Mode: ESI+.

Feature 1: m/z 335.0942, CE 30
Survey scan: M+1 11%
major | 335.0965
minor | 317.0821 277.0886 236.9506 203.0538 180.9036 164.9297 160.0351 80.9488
Likely formula C11H20O10 ([M+Na]+, ion C11H20NaO10+). RT = 82 s

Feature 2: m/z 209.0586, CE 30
major | 82.9455 80.9489 60.0451 [C2H6NO+]
moderate | 191.0482 [C6H11N2O3S+ (loss of H2O)] 162.0217 [C5H8NO3S+ (loss of CH5NO)] 122.0275 [C3H8NO2S+ (loss of C3H5NO2)] 120.9961 [C3H5O3S+ (loss of C3H8N2O)] 90.0555 [C3H8NO2+]
minor | 174.0218 [C6H8NO3S+ (loss of H2O + NH3)] 164.0373 163.0534 150.9973 146.0270 132.0121 90.9768
[M+H]+ of C6H12N2O4S; a weak lead is Ser-Cys, NC(CO)C(=O)NC(CS)C(=O)O or something close to it. Class: Carboxylic acids and derivatives. Confidence 0.64. RT = 82 s.
Ranked candidates for C6H12N2O4S [M+H]+: Ser-Cys, NC(CO)C(=O)NC(CS)C(=O)O, p=64%; something else, p=36%

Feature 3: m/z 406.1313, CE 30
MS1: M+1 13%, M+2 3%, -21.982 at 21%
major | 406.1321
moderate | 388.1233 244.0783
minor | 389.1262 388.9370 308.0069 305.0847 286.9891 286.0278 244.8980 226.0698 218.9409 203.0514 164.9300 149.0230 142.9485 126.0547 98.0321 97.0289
[M+Na]+ of C14H25NO11; probably Gal.beta.1-4GlcNAc, CC(=O)NC1C(O)OC(CO)C(OC2OC(CO)C(O)C(O)C2O)C1O or a near isomer. RT = 82 s

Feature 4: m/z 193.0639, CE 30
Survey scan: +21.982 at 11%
major | 130.0323 [C5H8NOS+ (loss of CH5NO2)] 90.0555 [C3H8NO2+] 76.0223 [C2H6NS+]
moderate | 193.0650 [C6H13N2O3S+ (precursor)] 176.0381 [C6H10NO3S+ (loss of NH3)] 158.0265 148.0425 [C5H10NO2S+ (loss of CH3NO)] 147.0582 [C5H11N2OS+ (loss of CH2O2)] 146.0269 [C5H8NO2S+ (loss of CH5NO)] 58.9959 [C2H3S+]
minor | 105.0010 102.0374 100.0226
[M+H]+ of C6H12N2O3S; a weak lead is Cysteinyl-Alanine, CC(NC(=O)C(N)CS)C(=O)O or something close to it. Class: Carboxylic acids and derivatives. Confidence 0.53. RT = 84 s.
Ranked candidates for C6H12N2O3S [M+H]+: Cysteinyl-Alanine, CC(NC(=O)C(N)CS)C(=O)O, p=53%; something else, p=47%

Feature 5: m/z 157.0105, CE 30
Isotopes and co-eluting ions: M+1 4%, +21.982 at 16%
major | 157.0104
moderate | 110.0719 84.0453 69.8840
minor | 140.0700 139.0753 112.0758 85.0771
No annotation. RT = 86 s

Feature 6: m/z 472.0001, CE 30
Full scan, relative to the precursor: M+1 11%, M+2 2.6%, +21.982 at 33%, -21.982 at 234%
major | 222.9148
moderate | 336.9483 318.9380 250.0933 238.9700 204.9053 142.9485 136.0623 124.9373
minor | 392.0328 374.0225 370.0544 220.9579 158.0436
Likely inorganic or metal-containing ion. Confidence 0.80. RT = 84 s

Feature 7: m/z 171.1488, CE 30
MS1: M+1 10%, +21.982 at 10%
major | 171.1492 [C9H19N2O+ (precursor)] 89.0715 [C3H9N2O+ (loss of C6H10)]
moderate | 124.9996 98.9844 72.0451 [C3H6NO+ (loss of C6H13N)]
minor | 152.0321 93.0576 92.0505 [C6H6N+ (loss of C3H13NO)] 83.0861 [C6H11+ (loss of C3H8N2O)] 69.0706
Tentatively 3-Cyclohexyl-1,1-dimethylurea, CN(C)C(=O)NC1CCCCC1 (C9H18N2O, [M+H]+). Confidence 0.63. RT = 82 s.
Ranked candidates for C9H18N2O [M+H]+: 3-Cyclohexyl-1,1-dimethylurea, CN(C)C(=O)NC1CCCCC1, p=63%; something else, p=37%

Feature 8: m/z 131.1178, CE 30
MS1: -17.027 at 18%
major | 114.0920 [C6H12NO+ (loss of NH3)] 90.0555 84.0453 72.0816 [C4H10N+ (loss of C2H5NO)]
moderate | 131.1178 [C6H15N2O+ (precursor)] 115.0950
minor | 85.0488 72.9154 60.0455 56.9912
Ion formula probably C6H15N2O+. This spectrum alone may not be enough to confirm it. Confidence 0.84. RT = 85 s.
Ranked candidates for C6H14N2O [M+H]+: N-acetylputrescine, CC(=O)NCCCCN, p=44%; something else, p=56%

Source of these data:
Organism or sample type: Homo sapiens
Instrument: Agilent 6545 QTOF
Preparation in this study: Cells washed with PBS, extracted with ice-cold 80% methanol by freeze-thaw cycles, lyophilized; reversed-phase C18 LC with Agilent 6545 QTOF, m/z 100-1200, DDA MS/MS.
Strain: MDA-MB-231
Genotype: control (empty vector)
Material: breast cancer cells
Extract: 80% methanol
This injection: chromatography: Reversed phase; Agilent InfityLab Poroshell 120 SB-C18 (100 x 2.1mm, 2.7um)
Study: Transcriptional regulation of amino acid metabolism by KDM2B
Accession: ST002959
